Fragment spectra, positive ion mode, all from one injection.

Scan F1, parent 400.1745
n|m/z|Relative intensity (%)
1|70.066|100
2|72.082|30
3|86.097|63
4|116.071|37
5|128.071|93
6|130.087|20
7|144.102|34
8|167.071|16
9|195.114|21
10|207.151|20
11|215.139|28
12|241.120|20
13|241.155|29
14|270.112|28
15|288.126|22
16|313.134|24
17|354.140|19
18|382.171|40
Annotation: By mass alone: 167.071 C9H11O3+, 144.102 C7H14NO2+, 130.087 C6H12NO2+, 128.071 C6H10NO2+, 116.071 C5H10NO2+, 86.097 C5H12N+, 70.066 C4H8N+. Often a marker: 86.097 (leucine or isoleucine immonium), 70.066 (proline immonium); isomers are possible. Elutes at 519 s.

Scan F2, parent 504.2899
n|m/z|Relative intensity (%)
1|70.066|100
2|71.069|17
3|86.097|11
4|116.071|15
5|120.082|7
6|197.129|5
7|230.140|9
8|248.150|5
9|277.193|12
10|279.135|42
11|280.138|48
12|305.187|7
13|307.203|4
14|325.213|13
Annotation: By mass alone: 120.082 C8H10N+, 116.071 C5H10NO2+, 86.097 C5H12N+, 70.066 C4H8N+. Often a marker: 70.066 (proline immonium); isomers are possible. Elutes at 519 s.

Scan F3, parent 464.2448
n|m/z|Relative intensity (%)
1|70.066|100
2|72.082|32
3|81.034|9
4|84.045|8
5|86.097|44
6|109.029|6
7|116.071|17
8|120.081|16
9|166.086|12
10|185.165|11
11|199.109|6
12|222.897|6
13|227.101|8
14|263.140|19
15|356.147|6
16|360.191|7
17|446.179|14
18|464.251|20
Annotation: By mass alone: 120.081 C8H10N+, 116.071 C5H10NO2+, 109.029 C6H5O2+, 86.097 C5H12N+, 84.045 C4H6NO+, 81.034 C5H5O+, 72.082 C4H10N+, 70.066 C4H8N+. Often a marker: 120.081 (phenylalanine immonium), 86.097 (leucine or isoleucine immonium), 70.066 (proline immonium); isomers are possible. Elutes at 519 s.

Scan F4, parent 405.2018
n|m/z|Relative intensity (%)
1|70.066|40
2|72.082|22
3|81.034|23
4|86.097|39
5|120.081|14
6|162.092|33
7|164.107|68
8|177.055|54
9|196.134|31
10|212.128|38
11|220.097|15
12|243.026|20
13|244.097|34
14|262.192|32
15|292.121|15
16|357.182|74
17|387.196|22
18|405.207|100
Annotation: By mass alone: 164.107 C10H14NO+, 120.081 C8H10N+, 86.097 C5H12N+, 81.034 C5H5O+, 72.082 C4H10N+, 70.066 C4H8N+. Often a marker: 120.081 (phenylalanine immonium), 86.097 (leucine or isoleucine immonium), 70.066 (proline immonium); isomers are possible. Elutes at 519 s.

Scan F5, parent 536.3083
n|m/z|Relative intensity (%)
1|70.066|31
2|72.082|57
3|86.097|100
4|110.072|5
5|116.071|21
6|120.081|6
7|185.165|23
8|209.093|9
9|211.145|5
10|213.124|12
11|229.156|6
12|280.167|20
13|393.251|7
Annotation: By mass alone: 120.081 C8H10N+, 116.071 C5H10NO2+, 86.097 C5H12N+, 72.082 C4H10N+, 70.066 C4H8N+. Often a marker: 86.097 (leucine or isoleucine immonium), 70.066 (proline immonium); isomers are possible. Elutes at 519 s.

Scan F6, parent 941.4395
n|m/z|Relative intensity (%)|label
1|70.066|45|C4H8N+
2|116.071|13|C5H10NO2+
3|120.081|11|C8H10N+
4|181.098|10|C9H13N2O2+
5|209.093|13|C10H13N2O3+
6|263.140|100|C14H19N2O3+
7|360.193|11|C19H26N3O4+
Annotation: Likely formula C24H30N4O6 ([2M+H]+, ion C48H61N8O12+). Another ion of the same compound would help confirm this. (p = 0.83). Elutes at 519 s.

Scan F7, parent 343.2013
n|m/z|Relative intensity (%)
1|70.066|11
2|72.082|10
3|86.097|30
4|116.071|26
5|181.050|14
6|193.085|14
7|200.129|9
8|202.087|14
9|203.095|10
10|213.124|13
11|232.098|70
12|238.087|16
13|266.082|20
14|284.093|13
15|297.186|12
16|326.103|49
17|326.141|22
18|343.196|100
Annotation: By mass alone: 116.071 C5H10NO2+, 86.097 C5H12N+, 72.082 C4H10N+, 70.066 C4H8N+. Often a marker: 86.097 (leucine or isoleucine immonium), 70.066 (proline immonium); isomers are possible. Elutes at 520 s.

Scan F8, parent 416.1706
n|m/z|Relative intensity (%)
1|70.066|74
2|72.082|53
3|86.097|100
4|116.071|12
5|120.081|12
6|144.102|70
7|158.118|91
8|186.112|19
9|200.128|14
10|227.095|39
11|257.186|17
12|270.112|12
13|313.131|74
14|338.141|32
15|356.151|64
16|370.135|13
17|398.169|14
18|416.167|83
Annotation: Tentative formulas, best first: C22H26NO7+ (80% of fragment height). Under C22H26NO7+: assigned ions: 356.151 C20H22NO5+, 338.141 C20H20NO4+, 313.131 C15H21O7+, 186.112 C9H16NO3+, 158.118 C8H16NO2+, 144.102 C7H14NO2+, 120.081 C8H10N+, 116.071 C5H10NO2+, 86.097 C5H12N+, 72.082 C4H10N+, 70.066 C4H8N+. Neutral losses: C2H4O2 to 356.151. Elutes at 520 s.

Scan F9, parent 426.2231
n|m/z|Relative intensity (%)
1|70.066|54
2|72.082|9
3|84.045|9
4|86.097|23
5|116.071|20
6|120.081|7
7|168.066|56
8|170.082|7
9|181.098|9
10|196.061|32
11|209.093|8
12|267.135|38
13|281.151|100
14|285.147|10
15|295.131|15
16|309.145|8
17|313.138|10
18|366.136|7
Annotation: Tentative formulas, best first: C20H32N3O7+ (88% of fragment height). The first would be C20H31N3O7 as [M+H]+. Under C20H32N3O7+: assigned ions: 309.145 C15H21N2O5+, 285.147 C13H21N2O5+, 281.151 C14H21N2O4+, 267.135 C13H19N2O4+, 209.093 C10H13N2O3+, 196.061 C9H10NO4+, 181.098 C9H13N2O2+, 170.082 C8H12NO3+, 168.066 C8H10NO3+, 120.081 C8H10N+, 116.071 C5H10NO2+, 86.097 C5H12N+, 84.045 C4H6NO+, 72.082 C4H10N+, 70.066 C4H8N+. Elutes at 520 s.

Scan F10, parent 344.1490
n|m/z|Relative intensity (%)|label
1|70.066|1|C4H8N+
2|72.082|4|C4H10N+
3|81.034|1|C5H5O+
4|86.034|1|
5|86.097|5|C5H12N+
6|185.166|4|
7|202.087|3|C12H12NO2+ (C7H10O3 lost)
8|203.094|2|C12H13NO2+•
9|230.083|1|C13H12NO3+ (C6H10O2 lost)
10|232.098|13|C13H14NO3+ (C6H8O2 lost)
11|238.087|3|C15H12NO2+ (C4H10O3 lost)
12|260.092|1|C14H14NO4+ (C5H8O lost)
13|266.082|4|C16H12NO3+ (C3H10O2 lost)
14|284.093|3|C16H14NO4+ (C3H8O lost)
15|298.146|1|C18H20NO3+ (CH2O2 lost)
16|326.103|11|
17|326.141|5|C19H20NO4+ (H2O lost)
18|344.150|100|C19H22NO5+ precursor
Annotation: Likely formula C19H21NO5 ([M+H]+, ion C19H22NO5+). (p = 0.72). Elutes at 520 s.

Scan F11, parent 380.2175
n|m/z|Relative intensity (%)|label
1|70.066|7|C4H8N+
2|86.097|18|C5H12N+
3|96.045|37|C5H6NO+
4|97.066|6|C6H9O+
5|116.071|4|C5H10NO2+
6|126.092|10|C7H12NO+
7|131.049|4|C9H7O+
8|132.102|11|C6H14NO2+
9|143.118|6|C7H15N2O+
10|154.087|12|C8H12NO2+
11|169.097|6|C8H13N2O2+
12|189.124|8|C8H17N2O3+ (C11H13NO2 lost)
13|221.129|24|C12H17N2O2+ (C7H13NO3 lost)
14|249.124|9|C13H17N2O3+ (C6H13NO2 lost)
15|267.135|14|C13H19N2O4+ (C6H11NO lost)
16|292.119|4|C15H18NO5+ (C4H12N2 lost)
17|362.137|16|
18|380.219|100|C19H30N3O5+ precursor
Annotation: Best ion formula, uncertain: C19H30N3O5+. (p = 0.56). Elutes at 520 s.

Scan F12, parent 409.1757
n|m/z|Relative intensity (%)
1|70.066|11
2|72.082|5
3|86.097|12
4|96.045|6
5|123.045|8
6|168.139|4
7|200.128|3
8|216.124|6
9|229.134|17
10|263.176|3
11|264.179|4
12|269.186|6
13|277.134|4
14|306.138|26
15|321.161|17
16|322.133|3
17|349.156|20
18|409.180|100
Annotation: Tentative formulas, best first: C23H25N2O5+ (88% of fragment height). The first would be C23H24N2O5 as [M+H]+. Under C23H25N2O5+: assigned ions: 349.156 C21H21N2O3+, 321.161 C20H21N2O2+, 277.134 C18H17N2O+, 229.134 C14H17N2O+, 216.124 C10H18NO4+, 200.128 C10H18NO3+, 168.139 C10H18NO+, 123.045 C7H7O2+, 96.045 C5H6NO+, 86.097 C5H12N+, 72.082 C4H10N+, 70.066 C4H8N+. Neutral losses: C2H4O2 to 349.156, C5H8O4 to 277.134. Elutes at 520 s.

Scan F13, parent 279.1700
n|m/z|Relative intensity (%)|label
1|70.066|67|C4H8N+
2|86.097|47|C5H12N+ (C10H11NO3 lost)
3|109.027|26|
4|111.045|31|C6H7O2+ (C9H16N2O lost)
5|132.019|4|
6|137.060|9|C8H9O2+ (C7H14N2O lost)
7|151.076|11|C9H11O2+ (C6H12N2O lost)
8|166.087|4|C9H12NO2+ (C6H11NO lost)
9|179.071|43|C10H11O3+ (C5H12N2 lost)
10|191.032|100|
11|192.035|4|
12|219.064|7|
13|279.171|5|C15H23N2O3+ precursor
Annotation: Likely formula C15H22N2O3 ([M+H]+, ion C15H23N2O3+). Class: Carboxylic acids and derivatives. (p = 0.94). Elutes at 520 s.

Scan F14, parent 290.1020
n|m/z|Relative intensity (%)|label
1|81.034|25|C5H5O+
2|86.097|18|
3|109.029|100|C6H5O2+ (C9H11NO3 lost)
4|124.040|87|C6H6NO2+ (C9H10O3 lost)
5|131.050|37|C9H7O+ (C6H9NO4 lost)
6|138.035|17|
7|142.032|24|
8|149.060|30|C9H9O2+ (C6H7NO3 lost)
9|161.060|16|C10H9O2+ (C5H7NO3 lost)
10|175.063|40|C10H9NO2+•
11|201.103|36|
12|224.086|16|
13|244.097|65|
14|244.145|100|
15|262.107|17|
16|268.077|26|
17|272.092|29|C15H14NO4+ (H2O lost)
18|290.101|80|C15H16NO5+ precursor
Annotation: Likely formula C15H15NO5 ([M+H]+, ion C15H16NO5+). (p = 0.82). Elutes at 520 s.

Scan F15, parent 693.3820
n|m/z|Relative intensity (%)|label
1|70.066|100|C4H8N+
2|86.097|20|C5H12N+
3|116.071|8|C5H10NO2+
4|120.082|7|C8H10N+
5|136.076|15|C8H10NO+
6|169.134|8|C9H17N2O+
7|187.145|28|C9H19N2O2+
8|215.140|13|C10H19N2O3+
9|219.135|20|C9H19N2O4+
10|227.103|7|C10H15N2O4+
11|233.129|62|C13H17N2O2+
12|245.114|12|C10H17N2O5+
13|261.124|79|C14H17N2O3+
14|265.120|14|C13H17N2O4+
15|318.146|16|C16H20N3O4+
16|344.162|59|C18H22N3O4+
17|362.172|75|C18H24N3O5+
18|429.251|8|
Annotation: Likely formula C33H52N6O10 ([M+H]+, ion C33H53N6O10+). Class: Polypeptides. (p = 0.89). Elutes at 520 s.

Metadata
Source given for the study: cereal vinegar sediment (food)
MS platform: Q Exactive HF-X
Sample metadata: method: positive mode, HSS T3, Q Exactive HF-X; material: cereal vinegar sediment; extract: 80% methanol
Dataset: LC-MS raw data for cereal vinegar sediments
Tags: cereal vinegar sediment, LC-MS
Accession: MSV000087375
